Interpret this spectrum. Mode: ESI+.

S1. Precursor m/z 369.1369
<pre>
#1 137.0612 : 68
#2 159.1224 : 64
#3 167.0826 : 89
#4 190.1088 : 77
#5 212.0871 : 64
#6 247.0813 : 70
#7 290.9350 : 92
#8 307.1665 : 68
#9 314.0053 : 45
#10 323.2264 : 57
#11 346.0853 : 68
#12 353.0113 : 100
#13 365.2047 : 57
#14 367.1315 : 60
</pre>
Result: Tentative composition C18H23ClFN2O3+. Much of the strong signal is not assigned to this ion. RT = 2.1 min

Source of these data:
Sample origin: Homo sapiens
Instrument: maXis
Material: skin swab
Method: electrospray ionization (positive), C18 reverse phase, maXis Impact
Clinical group: healthy
Extract: ethanol-water (1:1)
Project: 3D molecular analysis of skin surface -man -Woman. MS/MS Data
